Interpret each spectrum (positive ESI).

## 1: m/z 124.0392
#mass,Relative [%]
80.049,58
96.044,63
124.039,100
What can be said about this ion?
Likely nicotinic acid, O=C(O)c1cccnc1 (C6H5NO2, [M+H]+). Class: Pyridines and derivatives. tR 1.8 min.
Annotated peaks: 124.039 C6H6NO2+ precursor; 96.044 C5H6NO+; 80.049 C5H6N+
Chance of each structure for C6H5NO2 [M+H]+: nicotinic acid, O=C(O)c1cccnc1 0.76; Isonicotinic acid, O=C(O)c1ccncc1 0.10; not listed 0.14

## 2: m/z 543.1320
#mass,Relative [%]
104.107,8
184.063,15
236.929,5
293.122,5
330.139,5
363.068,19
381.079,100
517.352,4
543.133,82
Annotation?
Best ion formula, uncertain: C21H28NaO15+. tR 1.8 min.
Annotated peaks: 543.133 C21H28NaO15+ precursor; 381.079 C17H17O10+; 363.068 C15H16NaO9+; 293.122 C12H21O8+

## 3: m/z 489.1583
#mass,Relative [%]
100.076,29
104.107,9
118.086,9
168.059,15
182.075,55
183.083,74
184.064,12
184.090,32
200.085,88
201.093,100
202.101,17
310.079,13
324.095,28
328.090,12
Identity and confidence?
Low-mass fragments fit 118.086 C5H12NO2+, 104.107 C5H14NO+, 100.076 C5H10NO+. tR 1.8 min.

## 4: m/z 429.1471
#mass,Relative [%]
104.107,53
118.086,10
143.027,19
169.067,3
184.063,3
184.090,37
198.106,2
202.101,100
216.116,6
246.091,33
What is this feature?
Low-mass fragments fit 118.086 C5H12NO2+, 104.107 C5H14NO+. tR 1.8 min.

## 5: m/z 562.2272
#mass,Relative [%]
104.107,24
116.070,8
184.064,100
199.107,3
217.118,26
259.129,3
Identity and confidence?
Low-mass fragments fit 116.070 C5H10NO2+, 104.107 C5H14NO+. tR 1.8 min.

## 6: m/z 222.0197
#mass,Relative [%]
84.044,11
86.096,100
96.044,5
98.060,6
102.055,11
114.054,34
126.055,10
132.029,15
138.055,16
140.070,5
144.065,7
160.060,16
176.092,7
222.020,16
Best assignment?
Low-mass fragments fit 102.055 C4H8NO2+, 96.044 C5H6NO+, 84.044 C4H6NO+. tR 1.8 min.

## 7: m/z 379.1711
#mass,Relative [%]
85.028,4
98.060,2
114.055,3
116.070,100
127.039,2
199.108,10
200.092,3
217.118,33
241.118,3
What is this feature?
Ion C15H27N2O9+, likely [M+H]+ of C15H26N2O9; structure open. tR 1.8 min.
Annotated peaks: 217.118 C9H17N2O4+; 199.108 C9H15N2O3+; 116.070 C5H10NO2+

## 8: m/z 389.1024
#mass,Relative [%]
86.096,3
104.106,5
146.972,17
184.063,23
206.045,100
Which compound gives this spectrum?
Best ion formula, uncertain: C10H26N2NaO8S2+. tR 1.8 min.
Annotated peaks: 206.045 C5H13NNaO4S+; 184.063 C5H14NO4S+; 104.106 C5H14NO+

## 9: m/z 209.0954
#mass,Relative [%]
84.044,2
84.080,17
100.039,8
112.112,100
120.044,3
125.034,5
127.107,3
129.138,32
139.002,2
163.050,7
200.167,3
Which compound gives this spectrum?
Best ion formula, uncertain: C7H17N2O3S+. tR 1.8 min.
Annotated peaks: 129.138 C7H17N2+; 112.112 C7H14N+; 100.039 C4H6NO2+; 84.080 C5H10N+

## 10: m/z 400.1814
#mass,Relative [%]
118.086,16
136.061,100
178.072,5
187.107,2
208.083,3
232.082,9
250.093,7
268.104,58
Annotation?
Low-mass fragments fit 136.061 C5H6N5+, 118.086 C5H12NO2+. tR 1.8 min.

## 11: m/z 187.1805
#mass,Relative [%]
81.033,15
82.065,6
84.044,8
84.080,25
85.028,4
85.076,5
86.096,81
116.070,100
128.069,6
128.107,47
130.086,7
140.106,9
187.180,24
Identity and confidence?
Best ion formula, uncertain: C10H23N2O+. tR 1.8 min.
Annotated peaks: 187.180 C10H23N2O+ precursor; 128.107 C7H14NO+; 86.096 C5H12N+; 85.076 C4H9N2+; 84.080 C5H10N+; 84.044 C4H6NO+; 82.065 C5H8N+; 81.033 C5H5O+

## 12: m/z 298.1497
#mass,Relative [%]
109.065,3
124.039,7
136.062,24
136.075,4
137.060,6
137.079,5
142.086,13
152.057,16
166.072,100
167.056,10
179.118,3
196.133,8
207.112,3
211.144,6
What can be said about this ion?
Low-mass fragments fit 167.056 C6H7N4O2+, 166.072 C6H8N5O+, 136.062 C5H6N5+. tR 1.8 min.

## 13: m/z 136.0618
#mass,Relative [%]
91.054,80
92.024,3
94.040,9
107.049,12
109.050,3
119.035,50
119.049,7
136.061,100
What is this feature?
The ion is C5H6N5+. tR 1.8 min.

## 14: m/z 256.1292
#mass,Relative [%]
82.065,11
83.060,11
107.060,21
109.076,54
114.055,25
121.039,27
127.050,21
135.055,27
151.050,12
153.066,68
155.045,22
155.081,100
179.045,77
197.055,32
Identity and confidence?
Best ion formula, uncertain: C11H18N3O4+. tR 1.9 min.
Annotated peaks: 197.055 C8H9N2O4+; 179.045 C8H7N2O3+; 155.081 C7H11N2O2+; 155.045 C6H7N2O3+; 153.066 C7H9N2O2+; 151.050 C7H7N2O2+; 135.055 C7H7N2O+; 127.050 C5H7N2O2+; 121.039 C6H5N2O+; 114.055 C5H8NO2+; 109.076 C6H9N2+; 107.060 C6H7N2+; 83.060 C4H7N2+; 82.065 C5H8N+

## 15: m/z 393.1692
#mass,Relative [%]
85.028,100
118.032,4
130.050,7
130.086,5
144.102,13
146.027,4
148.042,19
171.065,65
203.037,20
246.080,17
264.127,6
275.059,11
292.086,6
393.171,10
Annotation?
Ion C16H29N2O7S+, likely [M+H]+ of C16H28N2O7S; structure open. tR 1.9 min.
Annotated peaks: 393.171 C16H29N2O7S+ precursor; 203.037 C8H11O4S+; 171.065 C8H11O4+; 148.042 C5H10NO2S+; 146.027 C5H8NO2S+; 144.102 C7H14NO2+; 130.086 C6H12NO2+; 130.050 C5H8NO3+; 85.028 C4H5O2+
Chance of each structure for C16H28N2O7S [M+H]+: CC(=O)NC(CSC(C)CC(=O)OC(CC(=O)[O-])C[N+](C)(C)C)C(=O)O (in silico) 0.15; CC(=O)NC(CSCC(C)C(=O)OC(CC(=O)[O-])C[N+](C)(C)C)C(=O)O (in silico) 0.04; not listed 0.81

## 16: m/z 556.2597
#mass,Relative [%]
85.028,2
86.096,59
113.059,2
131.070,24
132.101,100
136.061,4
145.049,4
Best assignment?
Best ion formula, uncertain: C23H42NO14+. tR 1.9 min.
Annotated peaks: 132.101 C6H14NO2+; 131.070 C6H11O3+; 86.096 C5H12N+

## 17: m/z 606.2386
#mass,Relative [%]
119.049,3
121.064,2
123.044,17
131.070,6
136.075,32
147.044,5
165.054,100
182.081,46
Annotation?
Best ion formula, uncertain: C26H40NO15+. tR 1.9 min.
Annotated peaks: 182.081 C9H12NO3+; 165.054 C9H9O3+; 147.044 C9H7O2+; 136.075 C8H10NO+; 131.070 C6H11O3+; 123.044 C7H7O2+

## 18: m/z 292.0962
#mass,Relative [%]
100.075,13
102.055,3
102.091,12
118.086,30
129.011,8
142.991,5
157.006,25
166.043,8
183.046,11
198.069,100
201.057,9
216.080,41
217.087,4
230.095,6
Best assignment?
Best ion formula, uncertain: C10H18N3O5S+. tR 1.9 min.
Annotated peaks: 230.095 C9H16N3O2S+; 216.080 C8H14N3O2S+; 201.057 C9H13O3S+; 198.069 C8H12N3OS+; 166.043 C7H8N3S+; 157.006 C5H5N2O2S+; 142.991 C4H3N2O2S+; 129.011 C4H5N2OS+; 118.086 C5H12NO2+; 102.091 C5H12NO+; 100.075 C5H10NO+
Chance of each structure for C10H17N3O5S [M+H]+: COS(=O)c1ncc(C(O)C(C(=O)[O-])[N+](C)(C)C)[nH]1 (in silico) 0.12; not listed 0.88

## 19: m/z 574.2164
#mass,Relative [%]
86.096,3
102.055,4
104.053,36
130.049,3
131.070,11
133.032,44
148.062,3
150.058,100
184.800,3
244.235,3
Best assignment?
Low-mass fragments fit 131.070 C6H11O3+. Candidate ion formulas, none certain: C22H40NO14S+, score 0.12. tR 1.9 min.

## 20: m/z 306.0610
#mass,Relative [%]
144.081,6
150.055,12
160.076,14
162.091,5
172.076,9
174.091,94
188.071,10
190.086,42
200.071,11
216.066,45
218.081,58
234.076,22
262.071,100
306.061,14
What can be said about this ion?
Neutral losses: CO2 to 262.071. Low-mass fragments fit 144.081 C10H10N+. tR 1.9 min.

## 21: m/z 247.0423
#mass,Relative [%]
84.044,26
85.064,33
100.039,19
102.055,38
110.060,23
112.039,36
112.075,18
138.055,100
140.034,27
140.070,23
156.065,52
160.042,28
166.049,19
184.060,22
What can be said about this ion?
Low-mass fragments fit 140.034 C6H6NO3+, 112.039 C5H6NO2+, 100.039 C4H6NO2+, 84.044 C4H6NO+. tR 2.0 min.

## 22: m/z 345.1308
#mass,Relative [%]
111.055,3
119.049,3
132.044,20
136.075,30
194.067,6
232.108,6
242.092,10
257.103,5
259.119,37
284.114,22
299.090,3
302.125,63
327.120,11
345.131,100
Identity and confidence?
Likely calcium adduct ion: CaC11H26N2O6Na+. tR 2.0 min.

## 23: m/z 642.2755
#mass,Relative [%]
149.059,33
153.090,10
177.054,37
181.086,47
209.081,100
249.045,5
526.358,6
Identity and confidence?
Ion C30H44NO14+, likely [M+NH4]+ of C30H40O14; structure open. tR 2.0 min.
Annotated peaks: 249.045 C5H13O11+; 209.081 C11H13O4+; 181.086 C10H13O3+; 177.054 C10H9O3+; 153.090 C9H13O2+; 149.059 C9H9O2+

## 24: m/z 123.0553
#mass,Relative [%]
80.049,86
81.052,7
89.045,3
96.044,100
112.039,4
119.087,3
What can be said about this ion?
Likely Nicotinamide, NC(=O)c1cccnc1 (C6H6N2O, [M+H]+). tR 2.0 min.
Annotated peaks: 96.044 C5H6NO+; 80.049 C5H6N+
Chance of each structure for C6H6N2O [M+H]+: Nicotinamide, NC(=O)c1cccnc1 0.87; Isonicotinamide, NC(=O)c1ccncc1 0.06; not listed 0.07

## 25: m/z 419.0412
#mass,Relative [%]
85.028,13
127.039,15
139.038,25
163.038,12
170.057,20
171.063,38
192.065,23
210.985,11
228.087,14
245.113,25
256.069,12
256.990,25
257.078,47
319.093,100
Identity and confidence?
Low-mass fragments fit 139.038 C7H7O3+, 127.039 C6H7O3+, 85.028 C4H5O2+. tR 2.1 min.

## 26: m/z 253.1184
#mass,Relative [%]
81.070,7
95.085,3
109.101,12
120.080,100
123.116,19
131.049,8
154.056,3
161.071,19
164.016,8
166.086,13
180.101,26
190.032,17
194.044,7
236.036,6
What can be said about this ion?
Tentatively Ser-phe, NC(CO)C(=O)NC(Cc1ccccc1)C(=O)O or a related isomer (C12H16N2O4, [M+H]+). tR 2.1 min.
Annotated peaks: 194.044 C9H8NO4+; 180.101 C10H14NO2+; 166.086 C9H12NO2+; 161.071 C9H9N2O+; 131.049 C9H7O+; 123.116 C9H15+; 120.080 C8H10N+; 109.101 C8H13+; 81.070 C6H9+
Chance of each structure for C12H16N2O4 [M+H]+: Ser-phe, NC(CO)C(=O)NC(Cc1ccccc1)C(=O)O 0.13; H-Phe-Ser-OH, NC(Cc1ccccc1)C(=O)NC(CO)C(=O)O 0.06; not listed 0.81

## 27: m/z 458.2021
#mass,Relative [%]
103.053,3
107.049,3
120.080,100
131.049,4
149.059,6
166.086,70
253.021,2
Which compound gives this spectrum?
Best ion formula, uncertain: C21H32NO10+. Class: Carboxylic acids and derivatives. tR 2.1 min.
Annotated peaks: 166.086 C9H12NO2+; 149.059 C9H9O2+; 120.080 C8H10N+

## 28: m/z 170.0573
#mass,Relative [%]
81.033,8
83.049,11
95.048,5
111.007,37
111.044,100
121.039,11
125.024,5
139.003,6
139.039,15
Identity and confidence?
Low-mass fragments fit 139.039 C7H7O3+, 111.044 C6H7O2+, 111.007 C5H3O3+, 81.033 C5H5O+. Candidate ion formulas, none certain: C4H13NO4P+, score 0.28. tR 2.1 min.

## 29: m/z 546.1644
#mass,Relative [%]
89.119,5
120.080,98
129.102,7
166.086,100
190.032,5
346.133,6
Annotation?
Low-mass fragments fit 166.086 C9H12NO2+, 129.102 C6H13N2O+, 120.080 C8H10N+. tR 2.2 min.

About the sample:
Source: Sorghum bicolor
Mass spectrometer: Orbitrap Fusion
Study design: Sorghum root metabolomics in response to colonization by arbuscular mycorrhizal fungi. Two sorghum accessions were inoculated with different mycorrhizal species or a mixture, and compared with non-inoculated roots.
Material: root
Method: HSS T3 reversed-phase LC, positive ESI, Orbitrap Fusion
Strain: accession PI56
Data set: Sorghum Root Metabolomics
Tags: Sorghum, root, plant
